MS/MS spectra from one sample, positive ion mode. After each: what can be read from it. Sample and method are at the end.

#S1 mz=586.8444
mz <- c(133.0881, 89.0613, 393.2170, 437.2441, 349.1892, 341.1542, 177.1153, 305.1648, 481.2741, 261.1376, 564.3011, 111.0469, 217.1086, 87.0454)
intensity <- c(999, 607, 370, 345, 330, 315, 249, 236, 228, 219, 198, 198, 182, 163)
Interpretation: By mass alone: 89.0613 C4H9O2+, 87.0454 C4H7O2+. Commonly read as 89.0613 (polyethylene glycol unit), though other structures fit. Elutes at 225 s.

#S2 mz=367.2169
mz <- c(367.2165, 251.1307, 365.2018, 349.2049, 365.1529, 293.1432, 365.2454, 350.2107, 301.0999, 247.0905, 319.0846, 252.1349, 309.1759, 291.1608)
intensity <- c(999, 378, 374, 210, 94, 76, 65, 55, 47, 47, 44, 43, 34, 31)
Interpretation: Candidate ion formulas, none certain: C17H35O6S+ (score 0.13, explains 60%). Losses from the precursor: H2O to 349.2049. Elutes at 226 s.

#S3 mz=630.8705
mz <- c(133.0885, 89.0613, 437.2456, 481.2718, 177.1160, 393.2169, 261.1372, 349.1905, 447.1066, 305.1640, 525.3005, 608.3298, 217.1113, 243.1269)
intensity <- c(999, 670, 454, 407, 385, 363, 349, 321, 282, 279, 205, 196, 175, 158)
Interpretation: By mass alone: 89.0613 C4H9O2+. Commonly read as 89.0613 (polyethylene glycol unit), though other structures fit. Elutes at 229 s.

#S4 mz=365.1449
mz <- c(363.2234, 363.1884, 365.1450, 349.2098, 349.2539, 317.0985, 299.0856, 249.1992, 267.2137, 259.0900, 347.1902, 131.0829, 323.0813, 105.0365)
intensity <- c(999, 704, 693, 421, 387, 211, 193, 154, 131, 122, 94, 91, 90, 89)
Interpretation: No annotation. Elutes at 237 s.

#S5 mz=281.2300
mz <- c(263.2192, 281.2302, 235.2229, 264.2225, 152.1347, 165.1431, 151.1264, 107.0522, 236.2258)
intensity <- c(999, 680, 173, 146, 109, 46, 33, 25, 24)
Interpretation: Losses from the precursor: H2O to 263.2192, CH2O2 to 235.2229. Elutes at 244 s.

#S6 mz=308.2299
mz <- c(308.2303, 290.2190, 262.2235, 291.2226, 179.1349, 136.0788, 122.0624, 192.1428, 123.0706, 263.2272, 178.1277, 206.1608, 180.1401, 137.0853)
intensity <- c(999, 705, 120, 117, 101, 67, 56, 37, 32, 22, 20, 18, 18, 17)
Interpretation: Losses from the precursor: H2O to 290.2190, CH2O2 to 262.2235. Elutes at 249 s.

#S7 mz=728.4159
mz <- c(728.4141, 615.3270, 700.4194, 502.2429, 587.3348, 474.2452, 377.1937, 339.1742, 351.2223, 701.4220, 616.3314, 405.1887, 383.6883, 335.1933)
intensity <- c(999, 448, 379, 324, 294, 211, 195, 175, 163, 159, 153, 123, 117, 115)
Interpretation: Candidate ion formulas, none certain: C44H58NO8+ (score 0.09, explains 87%). Losses from the precursor: CO to 700.4194. Elutes at 258 s.

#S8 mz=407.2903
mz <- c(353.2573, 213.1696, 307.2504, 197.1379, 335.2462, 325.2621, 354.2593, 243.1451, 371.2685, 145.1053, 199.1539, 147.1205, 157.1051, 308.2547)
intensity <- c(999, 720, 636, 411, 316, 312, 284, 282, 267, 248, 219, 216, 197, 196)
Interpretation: Losses from the precursor: 2 H2O to 371.2685, 3 H2O to 353.2573. Elutes at 262 s.

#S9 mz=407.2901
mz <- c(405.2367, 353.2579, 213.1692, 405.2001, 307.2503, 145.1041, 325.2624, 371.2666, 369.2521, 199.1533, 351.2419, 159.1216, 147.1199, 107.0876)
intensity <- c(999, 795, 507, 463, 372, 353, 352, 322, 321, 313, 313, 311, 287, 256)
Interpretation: Losses from the precursor: 2 H2O to 371.2666, 3 H2O to 353.2579. By mass alone: 107.0876 C8H11+. Elutes at 264 s.

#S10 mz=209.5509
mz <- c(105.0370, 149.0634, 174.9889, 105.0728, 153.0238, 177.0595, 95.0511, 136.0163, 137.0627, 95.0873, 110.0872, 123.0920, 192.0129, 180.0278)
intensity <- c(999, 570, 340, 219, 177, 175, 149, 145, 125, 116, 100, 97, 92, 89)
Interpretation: Not annotated. Elutes at 265 s.

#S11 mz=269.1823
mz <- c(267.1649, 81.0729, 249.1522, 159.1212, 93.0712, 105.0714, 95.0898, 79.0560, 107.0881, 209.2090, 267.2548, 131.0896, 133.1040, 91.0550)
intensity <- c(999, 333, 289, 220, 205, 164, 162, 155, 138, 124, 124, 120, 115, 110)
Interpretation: By mass alone: 93.0712 C7H9+, 79.0560 C6H7+. Elutes at 266 s.

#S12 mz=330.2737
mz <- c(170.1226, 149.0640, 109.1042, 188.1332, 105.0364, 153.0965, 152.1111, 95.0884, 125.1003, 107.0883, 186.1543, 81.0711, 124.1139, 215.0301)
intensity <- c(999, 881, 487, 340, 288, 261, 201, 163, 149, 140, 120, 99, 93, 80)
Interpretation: By mass alone: 124.1139 C8H14N+, 81.0711 C6H9+. Elutes at 270 s.

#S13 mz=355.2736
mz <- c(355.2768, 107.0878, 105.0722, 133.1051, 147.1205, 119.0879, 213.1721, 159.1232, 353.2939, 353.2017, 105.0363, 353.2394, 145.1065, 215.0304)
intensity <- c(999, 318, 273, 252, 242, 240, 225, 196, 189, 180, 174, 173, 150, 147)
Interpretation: No annotation. Elutes at 273 s.

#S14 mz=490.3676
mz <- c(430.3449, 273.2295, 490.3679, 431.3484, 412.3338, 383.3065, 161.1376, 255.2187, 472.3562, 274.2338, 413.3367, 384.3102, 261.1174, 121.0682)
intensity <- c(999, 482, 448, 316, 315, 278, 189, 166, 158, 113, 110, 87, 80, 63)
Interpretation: Losses from the precursor: H2O to 472.3562, C2H4O2 to 430.3449. Elutes at 275 s.

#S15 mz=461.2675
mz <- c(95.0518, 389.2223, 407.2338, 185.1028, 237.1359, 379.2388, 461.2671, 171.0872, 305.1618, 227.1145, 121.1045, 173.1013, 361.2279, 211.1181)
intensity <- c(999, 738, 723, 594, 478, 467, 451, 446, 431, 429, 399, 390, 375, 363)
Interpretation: Losses from the precursor: 3 H2O to 407.2338. Elutes at 280 s.

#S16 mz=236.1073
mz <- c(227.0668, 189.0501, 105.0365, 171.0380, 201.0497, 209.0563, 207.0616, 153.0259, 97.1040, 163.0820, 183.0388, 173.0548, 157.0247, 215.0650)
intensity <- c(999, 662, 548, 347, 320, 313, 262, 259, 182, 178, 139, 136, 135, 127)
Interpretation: Not annotated. Elutes at 286 s.

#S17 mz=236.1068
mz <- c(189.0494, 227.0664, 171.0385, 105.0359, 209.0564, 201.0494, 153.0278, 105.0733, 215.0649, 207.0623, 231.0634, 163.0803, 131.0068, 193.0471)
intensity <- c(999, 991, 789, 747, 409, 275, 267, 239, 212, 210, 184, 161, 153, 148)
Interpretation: No confident match or formula. Elutes at 292 s.

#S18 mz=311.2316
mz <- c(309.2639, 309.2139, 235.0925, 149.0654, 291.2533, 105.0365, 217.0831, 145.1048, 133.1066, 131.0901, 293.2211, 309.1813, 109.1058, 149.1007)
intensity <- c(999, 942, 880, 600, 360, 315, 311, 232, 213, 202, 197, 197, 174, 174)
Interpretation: Losses from the precursor: H2O to 293.2211. Elutes at 294 s.

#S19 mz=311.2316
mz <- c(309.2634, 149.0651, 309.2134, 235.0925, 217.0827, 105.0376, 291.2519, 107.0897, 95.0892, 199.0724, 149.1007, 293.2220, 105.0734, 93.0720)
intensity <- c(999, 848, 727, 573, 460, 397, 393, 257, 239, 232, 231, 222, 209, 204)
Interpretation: Losses from the precursor: H2O to 293.2220. Elutes at 295 s.

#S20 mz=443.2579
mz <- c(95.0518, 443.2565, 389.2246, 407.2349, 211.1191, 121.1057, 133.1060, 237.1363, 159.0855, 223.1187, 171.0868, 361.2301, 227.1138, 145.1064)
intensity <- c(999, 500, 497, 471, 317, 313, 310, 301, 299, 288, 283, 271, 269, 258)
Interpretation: Losses from the precursor: 2 H2O to 407.2349, 3 H2O to 389.2246. Elutes at 303 s.

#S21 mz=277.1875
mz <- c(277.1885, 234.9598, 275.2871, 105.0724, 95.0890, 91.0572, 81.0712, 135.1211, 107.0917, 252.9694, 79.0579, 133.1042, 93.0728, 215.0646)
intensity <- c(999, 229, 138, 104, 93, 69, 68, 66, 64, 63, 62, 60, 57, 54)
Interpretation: By mass alone: 81.0712 C6H9+. Elutes at 313 s.

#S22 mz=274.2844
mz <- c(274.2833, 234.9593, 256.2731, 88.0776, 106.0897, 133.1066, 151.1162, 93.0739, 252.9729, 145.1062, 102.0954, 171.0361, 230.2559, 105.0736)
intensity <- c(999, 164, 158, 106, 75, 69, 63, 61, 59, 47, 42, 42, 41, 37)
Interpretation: Losses from the precursor: H2O to 256.2731. By mass alone: 88.0776 C4H10NO+. Elutes at 314 s.

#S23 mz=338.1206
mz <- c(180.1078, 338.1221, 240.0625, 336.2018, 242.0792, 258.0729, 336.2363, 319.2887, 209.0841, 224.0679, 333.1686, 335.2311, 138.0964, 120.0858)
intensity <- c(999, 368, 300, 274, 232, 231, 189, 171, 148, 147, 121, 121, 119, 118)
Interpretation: Unknown. Elutes at 315 s.

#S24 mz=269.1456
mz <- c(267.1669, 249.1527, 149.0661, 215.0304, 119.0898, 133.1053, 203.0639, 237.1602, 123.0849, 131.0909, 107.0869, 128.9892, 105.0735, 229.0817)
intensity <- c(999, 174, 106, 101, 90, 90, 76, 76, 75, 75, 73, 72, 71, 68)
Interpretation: By mass alone: 107.0869 C8H11+. Elutes at 317 s.

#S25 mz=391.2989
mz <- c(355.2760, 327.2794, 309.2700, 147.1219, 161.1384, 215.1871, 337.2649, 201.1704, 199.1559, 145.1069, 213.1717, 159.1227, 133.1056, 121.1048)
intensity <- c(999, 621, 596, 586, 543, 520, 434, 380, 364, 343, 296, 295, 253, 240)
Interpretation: Candidate ion formulas, none certain: C23H39N2O3+ (score 0.17, explains 59%). Losses from the precursor: 2 H2O to 355.2760, 3 H2O to 337.2649. Elutes at 323 s.

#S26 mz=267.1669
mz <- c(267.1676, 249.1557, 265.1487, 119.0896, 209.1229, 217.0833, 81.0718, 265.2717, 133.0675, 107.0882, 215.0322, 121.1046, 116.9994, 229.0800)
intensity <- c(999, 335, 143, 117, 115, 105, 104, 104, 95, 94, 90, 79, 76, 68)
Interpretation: Losses from the precursor: H2O to 249.1557. By mass alone: 81.0718 C6H9+. Elutes at 327 s.

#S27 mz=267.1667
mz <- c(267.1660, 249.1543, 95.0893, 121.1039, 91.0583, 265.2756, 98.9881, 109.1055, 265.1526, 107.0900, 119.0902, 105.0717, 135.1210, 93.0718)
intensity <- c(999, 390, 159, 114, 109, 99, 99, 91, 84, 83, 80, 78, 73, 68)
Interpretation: Losses from the precursor: H2O to 249.1543. By mass alone: 93.0718 C7H9+. Elutes at 330 s.

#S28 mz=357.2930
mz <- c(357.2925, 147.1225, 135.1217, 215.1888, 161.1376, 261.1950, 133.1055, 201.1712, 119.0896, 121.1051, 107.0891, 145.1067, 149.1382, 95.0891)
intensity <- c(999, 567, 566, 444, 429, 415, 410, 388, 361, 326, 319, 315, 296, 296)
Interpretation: By mass alone: 149.1382 C5H17N4O+. Elutes at 331 s.

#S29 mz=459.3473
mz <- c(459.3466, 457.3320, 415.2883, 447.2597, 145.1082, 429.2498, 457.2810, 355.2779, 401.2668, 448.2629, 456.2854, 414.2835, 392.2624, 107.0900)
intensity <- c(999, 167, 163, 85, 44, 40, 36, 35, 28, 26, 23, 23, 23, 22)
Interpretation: Unassigned. Elutes at 335 s.

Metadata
Organism: Homo sapiens
Mass spectrometer: impact
Sample metadata: clinical group: type 1 diabetes; material: feces; method: C18 reverse phase, positive ESI, Bruker Maxis Impact; extract: methanol-water (1:1)
Dataset: SEED Grants - - Fecal
